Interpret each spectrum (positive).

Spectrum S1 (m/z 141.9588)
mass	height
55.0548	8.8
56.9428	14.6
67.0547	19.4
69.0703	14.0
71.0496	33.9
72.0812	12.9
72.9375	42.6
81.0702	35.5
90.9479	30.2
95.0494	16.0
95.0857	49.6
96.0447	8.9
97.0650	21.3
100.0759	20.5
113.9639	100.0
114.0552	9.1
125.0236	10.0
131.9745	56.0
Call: Reads as iron adduct ion (FeC3H4NO2+). Eluted at 513 s.

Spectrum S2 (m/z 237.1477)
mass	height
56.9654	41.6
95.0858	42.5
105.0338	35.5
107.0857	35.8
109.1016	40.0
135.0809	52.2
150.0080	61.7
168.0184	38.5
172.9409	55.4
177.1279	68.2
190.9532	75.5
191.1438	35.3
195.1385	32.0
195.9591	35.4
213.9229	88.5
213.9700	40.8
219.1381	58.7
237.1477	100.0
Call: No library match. No formula scored well. Mass differences fit H2O to 219.1381. Low-mass fragments fit 135.0809 C9H11O+, 109.1016 C8H13+, 107.0857 C8H11+, 95.0858 C7H11+. Eluted at 507 s.

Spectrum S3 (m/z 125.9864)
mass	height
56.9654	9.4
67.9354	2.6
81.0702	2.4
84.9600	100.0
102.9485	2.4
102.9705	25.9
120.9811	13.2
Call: Reads as calcium adduct ion (CaC3H4NO2+). Eluted at 508 s.

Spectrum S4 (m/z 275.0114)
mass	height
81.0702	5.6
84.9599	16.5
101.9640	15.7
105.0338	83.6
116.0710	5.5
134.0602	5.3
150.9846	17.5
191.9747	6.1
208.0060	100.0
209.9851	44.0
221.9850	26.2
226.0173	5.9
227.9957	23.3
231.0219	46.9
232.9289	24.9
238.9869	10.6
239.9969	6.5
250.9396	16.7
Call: Reads as metal adduct ion. Eluted at 509 s.

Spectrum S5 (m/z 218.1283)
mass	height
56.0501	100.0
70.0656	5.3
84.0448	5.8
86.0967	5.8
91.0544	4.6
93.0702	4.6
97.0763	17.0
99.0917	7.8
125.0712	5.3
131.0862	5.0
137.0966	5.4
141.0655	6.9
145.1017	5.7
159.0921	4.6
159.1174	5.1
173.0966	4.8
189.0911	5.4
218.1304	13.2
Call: [M+H]+ of C12H15N3O, probably Noramidopyrine, CNc1c(C)n(C)n(-c2ccccc2)c1=O. Likely class: Azoles. Eluted at 513 s.
Annotated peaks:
  218.1304 = C12H16N3O+ precursor
  159.0921 = C10H11N2+ (C2H5NO lost)
  145.1017 = C11H13+ (CH3N3O lost)
  137.0966 = C9H13O+ (C3H3N3 lost)
  131.0862 = C10H11+ (C2H5N3O lost)
  125.0712 = C6H9N2O+ (C6H7N lost)
  99.0917 = C5H11N2+
  97.0763 = C5H9N2+
  93.0702 = C7H9+
  91.0544 = C7H7+
  86.0967 = C5H12N+
  84.0448 = C4H6NO+
  70.0656 = C4H8N+
  56.0501 = C3H6N+
Chance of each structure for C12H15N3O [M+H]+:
  Noramidopyrine, CNc1c(C)n(C)n(-c2ccccc2)c1=O, p=0.85
  other, p=0.15

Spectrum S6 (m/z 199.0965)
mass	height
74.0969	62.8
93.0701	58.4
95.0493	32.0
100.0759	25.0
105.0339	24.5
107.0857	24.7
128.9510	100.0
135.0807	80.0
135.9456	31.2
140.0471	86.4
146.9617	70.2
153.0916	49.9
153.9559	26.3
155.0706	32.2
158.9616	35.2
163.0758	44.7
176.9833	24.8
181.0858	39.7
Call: Ion C10H15O4+, likely [M+H]+ of C10H14O4; structure open. A better scan would help confirm this. Eluted at 506 s.
Annotated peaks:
  181.0858 = C10H13O3+ (H2O lost)
  163.0758 = C10H11O2+ (2 H2O lost)
  155.0706 = C8H11O3+ (C2H4O lost)
  153.0916 = C9H13O2+ (CH2O2 lost)
  140.0471 = C7H8O3+•
  135.0807 = C9H11O+ (CH2O2 + H2O lost)
  107.0857 = C8H11+ (C2H4O4 lost)
  105.0339 = C7H5O+ (C3H10O3 lost)
  95.0493 = C6H7O+
  93.0701 = C7H9+

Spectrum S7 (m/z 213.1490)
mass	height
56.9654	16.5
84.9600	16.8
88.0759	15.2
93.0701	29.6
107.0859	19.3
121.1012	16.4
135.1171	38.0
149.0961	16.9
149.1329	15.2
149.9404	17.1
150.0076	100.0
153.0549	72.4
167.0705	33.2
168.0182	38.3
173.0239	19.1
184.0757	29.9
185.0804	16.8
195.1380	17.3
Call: Ion C12H21O3+, likely [M+H]+ of C12H20O3; structure open. Some main peaks are unassigned, so the spectrum may be mixed. Eluted at 509 s.

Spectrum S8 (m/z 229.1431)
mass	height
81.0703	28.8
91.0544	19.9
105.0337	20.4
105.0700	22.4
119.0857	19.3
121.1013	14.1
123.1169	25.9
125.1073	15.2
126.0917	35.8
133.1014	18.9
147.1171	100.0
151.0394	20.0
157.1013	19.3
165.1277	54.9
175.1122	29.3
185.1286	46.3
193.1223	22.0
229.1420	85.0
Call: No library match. No formula scored well. Mass differences fit 2 H2O to 193.1223, 3 H2O to 175.1122, CH2O2 + H2O to 165.1277. Low-mass fragments fit 165.1277 C11H17O+, 125.1073 C7H13N2+, 123.1169 C9H15+, 121.1013 C9H13+, 81.0703 C6H9+. Eluted at 510 s.

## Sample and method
Organism: Homo sapiens
Mass spectrometer: Q Exactive
Material: urine
Extract: methanol
Clinical group: healthy
Method: C18 positive ESI, Q Exactive
Project: Amerindians UrbanizationGradient
Accession: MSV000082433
